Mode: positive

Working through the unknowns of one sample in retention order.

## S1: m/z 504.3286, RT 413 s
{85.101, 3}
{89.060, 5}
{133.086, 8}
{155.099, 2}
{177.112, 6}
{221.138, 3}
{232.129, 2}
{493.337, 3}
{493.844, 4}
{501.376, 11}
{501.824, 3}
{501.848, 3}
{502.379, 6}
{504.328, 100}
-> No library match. No formula scored well. Fragments with one fitting formula: 133.086 C6H13O3+, 85.101 C6H13+.

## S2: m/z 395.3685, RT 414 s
{81.071, 8} C6H9+
{97.103, 6}
{123.117, 6} C9H15+
{131.085, 10} C10H11+
{133.101, 9} C10H13+
{145.102, 18}
{147.115, 10}
{159.117, 16} C12H15+
{173.133, 5} C13H17+
{187.148, 6} C14H19+
{199.148, 7} C15H19+
{213.163, 7} C16H21+
{310.310, 7}
{395.367, 100} C29H47+ precursor
-> Ion C29H47+, likely [M+H-2H2O]+ of C29H50O2; structure open. Likely class: Steroids and steroid derivatives. Confidence 0.86.
Chance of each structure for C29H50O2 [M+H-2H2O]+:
Ikshusterol, CCC(CCC(C)C1CCC2C3C(O)C=C4CC(O)CCC4(C)C3CCC12C)C(C)C, p=10%
not listed, p=90%

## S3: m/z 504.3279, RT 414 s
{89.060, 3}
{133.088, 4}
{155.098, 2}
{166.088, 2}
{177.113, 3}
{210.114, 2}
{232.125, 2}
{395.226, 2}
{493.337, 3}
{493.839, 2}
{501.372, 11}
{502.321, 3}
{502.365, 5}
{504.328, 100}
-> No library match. No formula scored well. Fragments with one fitting formula: 89.060 C4H9O2+.

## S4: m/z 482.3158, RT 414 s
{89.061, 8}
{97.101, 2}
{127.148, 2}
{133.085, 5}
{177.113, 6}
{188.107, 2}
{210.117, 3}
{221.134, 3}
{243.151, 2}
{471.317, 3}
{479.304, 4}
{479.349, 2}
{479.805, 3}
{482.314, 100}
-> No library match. No formula scored well. Fragments with one fitting formula: 127.148 C9H19+, 97.101 C7H13+.

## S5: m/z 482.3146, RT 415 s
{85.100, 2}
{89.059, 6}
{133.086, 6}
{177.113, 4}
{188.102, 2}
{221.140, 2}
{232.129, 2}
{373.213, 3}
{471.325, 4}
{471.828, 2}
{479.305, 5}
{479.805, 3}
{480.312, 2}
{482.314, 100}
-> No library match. No formula scored well. Fragments with one fitting formula: 133.086 C6H13O3+, 89.059 C4H9O2+, 85.100 C6H13+.

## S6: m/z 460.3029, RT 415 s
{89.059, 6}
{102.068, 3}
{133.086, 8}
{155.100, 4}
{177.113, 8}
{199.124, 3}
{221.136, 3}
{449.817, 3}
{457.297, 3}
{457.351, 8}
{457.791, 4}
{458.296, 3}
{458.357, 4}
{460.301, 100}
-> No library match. No formula scored well. Fragments with one fitting formula: 133.086 C6H13O3+, 89.059 C4H9O2+.

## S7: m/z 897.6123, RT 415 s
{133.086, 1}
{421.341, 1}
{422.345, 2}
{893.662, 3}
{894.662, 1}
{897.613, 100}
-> Tentative composition C44H90NaO16+. Another ion of the same compound would help confirm this.

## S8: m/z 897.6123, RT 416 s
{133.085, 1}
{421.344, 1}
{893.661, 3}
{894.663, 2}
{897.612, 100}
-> Tentative composition C44H90NaO16+. Another ion of the same compound would help confirm this.

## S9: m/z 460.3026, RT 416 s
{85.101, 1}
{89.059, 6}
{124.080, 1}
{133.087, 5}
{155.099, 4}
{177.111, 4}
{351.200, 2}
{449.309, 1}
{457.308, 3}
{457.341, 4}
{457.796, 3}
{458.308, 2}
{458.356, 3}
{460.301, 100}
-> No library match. No formula scored well. Fragments with one fitting formula: 89.059 C4H9O2+, 85.101 C6H13+.

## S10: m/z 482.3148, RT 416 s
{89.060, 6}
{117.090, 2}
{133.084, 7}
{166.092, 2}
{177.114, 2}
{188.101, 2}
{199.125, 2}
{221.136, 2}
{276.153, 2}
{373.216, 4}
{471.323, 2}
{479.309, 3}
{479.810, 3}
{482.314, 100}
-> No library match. No formula scored well. Fragments with one fitting formula: 89.060 C4H9O2+.

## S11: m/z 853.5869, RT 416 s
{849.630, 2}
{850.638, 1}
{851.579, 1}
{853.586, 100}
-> Tentative composition C42H86NaO15+. Another ion of the same compound would help confirm this.

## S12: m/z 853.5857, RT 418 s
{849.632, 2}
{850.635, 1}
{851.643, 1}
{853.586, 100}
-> Tentative composition C42H86NaO15+. Another ion of the same compound would help confirm this.

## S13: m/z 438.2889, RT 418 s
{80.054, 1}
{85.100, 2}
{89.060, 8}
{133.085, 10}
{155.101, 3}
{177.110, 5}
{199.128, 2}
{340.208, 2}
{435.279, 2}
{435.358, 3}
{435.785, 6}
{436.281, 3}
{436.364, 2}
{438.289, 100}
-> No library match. No formula scored well. Fragments with one fitting formula: 89.060 C4H9O2+.

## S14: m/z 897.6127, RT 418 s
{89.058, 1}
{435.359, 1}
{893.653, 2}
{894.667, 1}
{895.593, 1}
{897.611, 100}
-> Tentative composition C44H90NaO16+. Another ion of the same compound would help confirm this.

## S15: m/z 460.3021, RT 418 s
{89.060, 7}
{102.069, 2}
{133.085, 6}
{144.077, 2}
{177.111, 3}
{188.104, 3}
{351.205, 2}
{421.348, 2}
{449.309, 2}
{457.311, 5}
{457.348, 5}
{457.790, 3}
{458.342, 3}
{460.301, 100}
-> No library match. No formula scored well. Fragments with one fitting formula: 144.077 C5H10N3O2+, 89.060 C4H9O2+.

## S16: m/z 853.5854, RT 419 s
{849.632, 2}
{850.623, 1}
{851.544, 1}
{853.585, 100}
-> Tentative composition C42H86NaO15+. Another ion of the same compound would help confirm this.

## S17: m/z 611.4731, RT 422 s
{85.101, 9} C6H13+
{89.060, 62} C4H9O2+
{117.090, 11} C6H13O2+
{127.147, 6} C9H19+
{133.086, 72} C6H13O3+
{134.090, 6}
{177.111, 49} C8H17O4+
{221.138, 17} C10H21O5+
{241.253, 6}
{265.166, 14}
{285.279, 26} C18H37O2+
{329.305, 21} C20H41O3+
{415.253, 24} C18H39O10+
{611.474, 100} C32H67O10+ precursor
-> [M+H]+ of C32H66O10; probably CCCCCCCCCCCCCCOCCOCCOCCOCCOCCOCCOCCOCCOCCO or a near isomer. Likely class: Organooxygen compounds. Confidence 0.72.
Chance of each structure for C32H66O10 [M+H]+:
CCCCCCCCCCCCCCOCCOCCOCCOCCOCCOCCOCCOCCOCCO, p=72%
not listed, p=28%

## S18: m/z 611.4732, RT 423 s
{85.102, 8} C6H13+
{89.060, 64} C4H9O2+
{117.090, 8} C6H13O2+
{133.085, 62} C6H13O3+
{134.091, 7}
{177.112, 42} C8H17O4+
{197.226, 9} C14H29+
{221.138, 18} C10H21O5+
{241.255, 9}
{265.163, 11} C12H25O6+
{285.279, 25} C18H37O2+
{329.305, 26} C20H41O3+
{415.253, 26} C18H39O10+
{611.471, 100} C32H67O10+ precursor
-> [M+H]+ of C32H66O10; probably CCCCCCCCCCCCCCOCCOCCOCCOCCOCCOCCOCCOCCOCCO or a near isomer. Confidence 0.72.
Chance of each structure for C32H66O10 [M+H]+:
CCCCCCCCCCCCCCOCCOCCOCCOCCOCCOCCOCCOCCOCCO, p=72%
not listed, p=28%

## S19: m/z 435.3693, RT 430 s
{85.102, 11}
{89.060, 68}
{113.134, 6}
{127.147, 8}
{133.087, 60}
{177.113, 19}
{195.120, 8}
{197.228, 6}
{239.150, 50}
{240.151, 6}
{241.251, 6} C16H33O+
{285.280, 17}
{329.307, 9}
{435.369, 100} C24H51O6+ precursor
-> Tentative composition C24H51O6+. This scan alone may not settle the call. Confidence 0.74.
Chance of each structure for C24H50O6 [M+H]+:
CCCCCCCCCCCCCCOCCOCCOCCOCCOCCO, p=24%
CCCCCCCCOCCOCCOCCOCCOCCOCCCCCC, p=11%
not listed, p=65%

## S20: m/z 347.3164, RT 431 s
{83.086, 3}
{85.100, 14}
{89.059, 100}
{97.100, 3}
{107.068, 9}
{113.134, 6}
{133.086, 32}
{134.094, 3}
{141.166, 4}
{151.096, 94} C6H15O4+
{152.098, 14}
{197.228, 9}
{241.256, 3}
{347.313, 11} C20H43O4+ precursor
-> Ion C20H43O4+, likely [M+H]+ of C20H42O4; structure open. This scan alone may not settle the call. Confidence 0.85.
Chance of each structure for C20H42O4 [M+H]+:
2-[2-(2-tetradecoxyethoxy)ethoxy]ethanol, CCCCCCCCCCCCCCOCCOCCOCCO, p=34%
2-[2-(2-tetradecan-5-yloxyethoxy)ethoxy]ethanol, CCCCCCCCCC(CCCC)OCCOCCOCCO, p=3%
not listed, p=63%

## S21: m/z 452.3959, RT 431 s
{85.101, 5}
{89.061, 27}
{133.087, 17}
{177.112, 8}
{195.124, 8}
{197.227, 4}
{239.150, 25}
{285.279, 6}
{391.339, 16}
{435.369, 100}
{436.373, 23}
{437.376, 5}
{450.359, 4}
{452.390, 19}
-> Tentative composition C24H54NO6+. This scan alone may not settle the call.

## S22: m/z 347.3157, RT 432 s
{85.103, 6}
{89.060, 94}
{90.062, 7}
{99.117, 5} C7H15+
{107.070, 16} C4H11O3+
{113.135, 8}
{125.130, 7}
{133.086, 56}
{141.167, 12}
{151.096, 100} C6H15O4+
{152.101, 12}
{197.225, 5} C14H29+
{285.276, 6}
{347.311, 28} C20H43O4+ precursor
-> [M+H]+ of C20H42O4; probably 2-[2-(2-tetradecoxyethoxy)ethoxy]ethanol, CCCCCCCCCCCCCCOCCOCCOCCO or a near isomer. Likely class: Organooxygen compounds. Confidence 0.71.
Chance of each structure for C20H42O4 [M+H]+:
2-[2-(2-tetradecoxyethoxy)ethoxy]ethanol, CCCCCCCCCCCCCCOCCOCCOCCO, p=71%
not listed, p=29%

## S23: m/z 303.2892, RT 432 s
{85.101, 20} C6H13+
{89.060, 69}
{100.119, 6}
{107.024, 5}
{107.070, 100} C4H11O3+
{155.178, 6}
{189.068, 7}
{196.032, 6}
{214.982, 8}
{226.877, 7}
{249.144, 5}
{259.155, 9}
{261.183, 5}
{285.011, 6}
-> Tentative composition C18H39O3+. This scan alone may not settle the call. Confidence 0.77.
Chance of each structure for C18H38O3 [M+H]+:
2-(2-tetradecoxyethoxy)ethanol, CCCCCCCCCCCCCCOCCOCCO, p=10%
2-methoxy-3-tetradecoxypropan-1-ol, CCCCCCCCCCCCCCOCC(CO)OC, p=6%
2-(2-tetradecan-4-yloxyethoxy)ethanol, CCCCCCCCCCC(CCC)OCCOCCO, p=5%
2-(2-tetradecan-7-yloxyethoxy)ethanol, CCCCCCCC(CCCCCC)OCCOCCO, p=3%
2-[2-(8-ethyldodecan-6-yloxy)ethoxy]ethanol, CCCCCC(CC(CC)CCCC)OCCOCCO, p=3%
not listed, p=73%

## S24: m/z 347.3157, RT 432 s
{85.101, 13} C6H13+
{89.060, 91}
{90.063, 10}
{107.071, 6} C4H11O3+
{113.130, 6}
{114.140, 4}
{133.086, 45}
{139.149, 3}
{151.096, 100} C6H15O4+
{152.101, 6}
{164.075, 4}
{197.227, 4} C14H29+
{285.275, 3}
{347.312, 18} C20H43O4+ precursor
-> [M+H]+ of C20H42O4; probably 2-[2-(2-tetradecoxyethoxy)ethoxy]ethanol, CCCCCCCCCCCCCCOCCOCCOCCO or a near isomer. Confidence 0.72.
Chance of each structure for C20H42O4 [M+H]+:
2-[2-(2-tetradecoxyethoxy)ethoxy]ethanol, CCCCCCCCCCCCCCOCCOCCOCCO, p=72%
not listed, p=28%

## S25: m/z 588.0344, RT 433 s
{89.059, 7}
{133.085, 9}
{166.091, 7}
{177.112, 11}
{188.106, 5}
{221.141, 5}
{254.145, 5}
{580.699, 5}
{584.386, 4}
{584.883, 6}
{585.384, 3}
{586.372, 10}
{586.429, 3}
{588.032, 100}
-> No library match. No formula scored well. Fragments with one fitting formula: 89.059 C4H9O2+.

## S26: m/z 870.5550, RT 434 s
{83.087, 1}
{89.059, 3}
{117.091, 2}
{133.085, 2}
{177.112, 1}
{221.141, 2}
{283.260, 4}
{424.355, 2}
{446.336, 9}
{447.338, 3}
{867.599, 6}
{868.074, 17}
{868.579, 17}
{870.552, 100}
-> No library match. No formula scored well. Fragments with one fitting formula: 117.091 C6H13O2+, 89.059 C4H9O2+.

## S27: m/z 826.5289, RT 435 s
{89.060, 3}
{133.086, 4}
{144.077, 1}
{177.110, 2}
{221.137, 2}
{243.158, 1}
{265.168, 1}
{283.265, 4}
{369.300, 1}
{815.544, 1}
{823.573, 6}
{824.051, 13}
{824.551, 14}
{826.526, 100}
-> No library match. No formula scored well. Fragments with one fitting formula: 133.086 C6H13O3+, 89.060 C4H9O2+.

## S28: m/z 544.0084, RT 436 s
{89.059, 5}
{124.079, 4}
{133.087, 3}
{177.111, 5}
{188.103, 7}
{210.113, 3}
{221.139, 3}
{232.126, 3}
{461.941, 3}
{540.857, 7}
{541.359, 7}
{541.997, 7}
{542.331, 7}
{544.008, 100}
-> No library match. No formula scored well. Fragments with one fitting formula: 89.059 C4H9O2+.

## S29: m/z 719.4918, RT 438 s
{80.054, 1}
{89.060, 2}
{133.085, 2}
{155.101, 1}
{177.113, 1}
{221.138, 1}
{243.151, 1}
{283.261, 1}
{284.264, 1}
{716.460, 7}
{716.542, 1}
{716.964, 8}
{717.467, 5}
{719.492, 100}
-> Tentative composition C36H72NaO12+.
